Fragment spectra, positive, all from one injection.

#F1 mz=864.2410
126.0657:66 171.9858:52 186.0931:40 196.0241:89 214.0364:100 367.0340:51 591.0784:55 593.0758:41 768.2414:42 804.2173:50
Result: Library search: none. Formula: undetermined. Mass differences fit C2H4O2 to 804.2173. Fragments with one fitting formula: 126.0657 C5H8N3O+. Eluted at 2.4 min.

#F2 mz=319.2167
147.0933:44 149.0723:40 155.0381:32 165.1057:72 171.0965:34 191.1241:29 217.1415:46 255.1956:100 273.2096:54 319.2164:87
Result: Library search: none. Formula: undetermined. Mass differences fit CH2O2 to 273.2096. Eluted at 2.4 min.

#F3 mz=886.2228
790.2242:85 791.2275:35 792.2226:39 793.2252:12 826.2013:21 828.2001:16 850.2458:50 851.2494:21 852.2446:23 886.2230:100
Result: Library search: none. Formula: undetermined. Mass differences fit HCl to 850.2458, C2H4O2 to 826.2013. Eluted at 2.4 min.

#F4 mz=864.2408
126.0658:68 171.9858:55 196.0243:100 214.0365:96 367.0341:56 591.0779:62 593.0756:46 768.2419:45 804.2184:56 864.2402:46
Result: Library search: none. Formula: undetermined. Mass differences fit C2H4O2 to 804.2184. Fragments with one fitting formula: 126.0658 C5H8N3O+. Eluted at 2.4 min.

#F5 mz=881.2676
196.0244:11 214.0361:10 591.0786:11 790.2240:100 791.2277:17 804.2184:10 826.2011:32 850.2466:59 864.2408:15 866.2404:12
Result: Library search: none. Formula: undetermined. Mass differences fit NH3 to 864.2408. Eluted at 2.4 min.

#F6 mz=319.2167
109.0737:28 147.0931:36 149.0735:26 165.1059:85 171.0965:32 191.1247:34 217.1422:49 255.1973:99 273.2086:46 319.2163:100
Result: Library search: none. Formula: undetermined. Eluted at 2.4 min.

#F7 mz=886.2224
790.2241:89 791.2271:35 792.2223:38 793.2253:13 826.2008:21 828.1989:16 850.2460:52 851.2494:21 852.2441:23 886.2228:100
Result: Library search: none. Formula: undetermined. Mass differences fit HCl to 850.2460, C2H4O2 to 826.2008. Eluted at 2.4 min.

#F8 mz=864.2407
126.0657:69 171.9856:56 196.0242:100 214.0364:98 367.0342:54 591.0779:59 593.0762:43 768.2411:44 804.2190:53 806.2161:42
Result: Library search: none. Formula: undetermined. Mass differences fit C2H4O2 to 804.2190. Fragments with one fitting formula: 126.0657 C5H8N3O+. Eluted at 2.4 min.

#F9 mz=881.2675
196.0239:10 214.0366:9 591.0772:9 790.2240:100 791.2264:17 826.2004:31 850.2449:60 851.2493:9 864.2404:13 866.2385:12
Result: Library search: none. Formula: undetermined. Mass differences fit NH3 to 864.2404. Eluted at 2.4 min.

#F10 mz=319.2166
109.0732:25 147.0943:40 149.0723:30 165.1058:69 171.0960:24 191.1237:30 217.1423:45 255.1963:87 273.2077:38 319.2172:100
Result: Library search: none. Formula: undetermined. Eluted at 2.4 min.

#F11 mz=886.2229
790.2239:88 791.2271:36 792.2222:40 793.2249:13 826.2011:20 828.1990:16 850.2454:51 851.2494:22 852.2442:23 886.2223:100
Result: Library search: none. Formula: undetermined. Mass differences fit HCl to 850.2454, C2H4O2 to 826.2011. Eluted at 2.5 min.

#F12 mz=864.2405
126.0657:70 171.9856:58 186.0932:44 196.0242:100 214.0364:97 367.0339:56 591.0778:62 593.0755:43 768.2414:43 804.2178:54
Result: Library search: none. Formula: undetermined. Mass differences fit C2H4O2 to 804.2178. Fragments with one fitting formula: 126.0657 C5H8N3O+. Eluted at 2.5 min.

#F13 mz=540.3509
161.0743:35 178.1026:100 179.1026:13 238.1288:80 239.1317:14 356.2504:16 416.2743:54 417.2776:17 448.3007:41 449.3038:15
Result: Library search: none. Formula: undetermined. Eluted at 2.5 min.

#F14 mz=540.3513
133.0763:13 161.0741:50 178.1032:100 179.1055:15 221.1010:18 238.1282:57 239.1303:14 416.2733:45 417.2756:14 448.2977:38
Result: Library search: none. Formula: undetermined. Fragments with one fitting formula: 133.0763 C8H9N2+. Eluted at 2.5 min.

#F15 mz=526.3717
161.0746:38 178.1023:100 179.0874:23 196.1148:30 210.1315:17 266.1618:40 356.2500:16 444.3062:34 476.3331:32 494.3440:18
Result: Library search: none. Formula: undetermined. Mass differences fit CH4O to 494.3440. Eluted at 2.9 min.

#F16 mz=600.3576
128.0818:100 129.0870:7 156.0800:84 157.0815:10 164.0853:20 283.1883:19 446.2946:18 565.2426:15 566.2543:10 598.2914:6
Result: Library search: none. Formula: undetermined. Fragments with one fitting formula: 128.0818 C5H10N3O+. Eluted at 2.9 min.

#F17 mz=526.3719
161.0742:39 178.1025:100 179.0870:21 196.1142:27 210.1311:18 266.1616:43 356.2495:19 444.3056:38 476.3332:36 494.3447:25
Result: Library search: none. Formula: undetermined. Mass differences fit CH4O to 494.3447. Eluted at 2.9 min.

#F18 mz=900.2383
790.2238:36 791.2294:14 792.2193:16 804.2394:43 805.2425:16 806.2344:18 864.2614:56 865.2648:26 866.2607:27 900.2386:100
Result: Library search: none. Formula: undetermined. Mass differences fit HCl to 864.2614. Eluted at 2.9 min.

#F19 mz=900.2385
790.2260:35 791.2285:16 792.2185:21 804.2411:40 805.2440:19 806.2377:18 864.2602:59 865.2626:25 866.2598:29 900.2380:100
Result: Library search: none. Formula: undetermined. Mass differences fit HCl to 864.2602. Eluted at 2.9 min.

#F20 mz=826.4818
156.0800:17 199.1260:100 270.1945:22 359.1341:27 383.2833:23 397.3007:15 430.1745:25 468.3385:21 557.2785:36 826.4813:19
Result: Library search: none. Formula: undetermined. Eluted at 3.1 min.

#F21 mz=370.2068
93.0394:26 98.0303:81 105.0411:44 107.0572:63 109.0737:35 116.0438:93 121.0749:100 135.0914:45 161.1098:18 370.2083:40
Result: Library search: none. Formula: undetermined. Fragments with one fitting formula: 135.0914 C8H11N2+. Eluted at 3.3 min.

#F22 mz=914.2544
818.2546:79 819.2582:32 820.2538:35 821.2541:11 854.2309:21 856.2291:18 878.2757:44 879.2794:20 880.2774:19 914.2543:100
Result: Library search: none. Formula: undetermined. Mass differences fit HCl to 878.2757, C2H4O2 to 854.2309. Eluted at 3.3 min.

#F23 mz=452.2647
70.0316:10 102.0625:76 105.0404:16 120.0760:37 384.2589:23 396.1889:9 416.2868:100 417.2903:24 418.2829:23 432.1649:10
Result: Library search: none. Formula: undetermined. Mass differences fit HCl to 416.2868. Eluted at 3.3 min.

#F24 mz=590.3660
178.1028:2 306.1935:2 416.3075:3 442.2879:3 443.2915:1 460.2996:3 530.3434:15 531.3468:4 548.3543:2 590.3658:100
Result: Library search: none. Formula: undetermined. Mass differences fit C2H2O to 548.3543, C2H4O2 to 530.3434. Eluted at 3.4 min.

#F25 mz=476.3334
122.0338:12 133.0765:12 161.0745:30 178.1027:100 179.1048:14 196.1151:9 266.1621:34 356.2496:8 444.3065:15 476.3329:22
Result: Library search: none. Formula: undetermined. Mass differences fit CH4O to 444.3065. Fragments with one fitting formula: 133.0765 C8H9N2+. Eluted at 3.6 min.

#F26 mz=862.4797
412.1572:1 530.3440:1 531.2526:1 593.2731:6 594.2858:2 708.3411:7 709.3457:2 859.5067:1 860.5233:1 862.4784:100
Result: Tentative composition C45H69N5NaO8S+. This scan alone may not settle the call. Confidence 0.69. Eluted at 3.7 min.

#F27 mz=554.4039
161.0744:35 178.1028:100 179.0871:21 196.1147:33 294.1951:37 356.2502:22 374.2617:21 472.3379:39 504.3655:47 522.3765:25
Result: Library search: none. Formula: undetermined. Mass differences fit CH4O to 522.3765. Eluted at 3.7 min.

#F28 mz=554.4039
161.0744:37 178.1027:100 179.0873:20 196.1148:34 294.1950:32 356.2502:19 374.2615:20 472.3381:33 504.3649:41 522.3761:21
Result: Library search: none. Formula: undetermined. Mass differences fit CH4O to 522.3761. Eluted at 3.8 min.

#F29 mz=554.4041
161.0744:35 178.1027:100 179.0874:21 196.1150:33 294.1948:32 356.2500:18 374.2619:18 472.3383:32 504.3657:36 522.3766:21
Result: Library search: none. Formula: undetermined. Mass differences fit CH4O to 522.3766. Eluted at 3.8 min.

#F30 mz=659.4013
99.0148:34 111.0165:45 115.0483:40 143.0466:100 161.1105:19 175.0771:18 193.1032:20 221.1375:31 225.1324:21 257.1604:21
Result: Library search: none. Formula: undetermined. Eluted at 3.8 min.

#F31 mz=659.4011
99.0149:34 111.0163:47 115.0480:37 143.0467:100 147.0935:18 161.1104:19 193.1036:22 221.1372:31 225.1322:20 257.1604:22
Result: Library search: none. Formula: undetermined. Eluted at 3.8 min.

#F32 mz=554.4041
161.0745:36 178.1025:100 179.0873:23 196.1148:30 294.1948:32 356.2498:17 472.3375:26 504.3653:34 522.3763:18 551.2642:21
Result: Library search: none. Formula: undetermined. Mass differences fit CH4O to 522.3763. Eluted at 3.8 min.

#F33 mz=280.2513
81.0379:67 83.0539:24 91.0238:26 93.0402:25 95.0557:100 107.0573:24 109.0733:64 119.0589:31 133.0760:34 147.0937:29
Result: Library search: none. Formula: undetermined. Eluted at 3.9 min.

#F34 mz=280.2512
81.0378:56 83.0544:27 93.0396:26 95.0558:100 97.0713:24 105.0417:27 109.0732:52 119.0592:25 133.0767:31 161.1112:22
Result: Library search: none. Formula: undetermined. Eluted at 3.9 min.

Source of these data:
Organism: Moorena bouillonii
Acquired on: impact HD
Shrimp association: shrimp
Material: cyanobacterial biomass
Latitude and longitude as deposited: 13.60 N, 144.84 E
Extract: dichloromethane-methanol (2:1)
Setting: Guam
Study: Moorena bouillonii extracts
Keywords: Cyanobacterium, Moorena bouillonii
MassIVE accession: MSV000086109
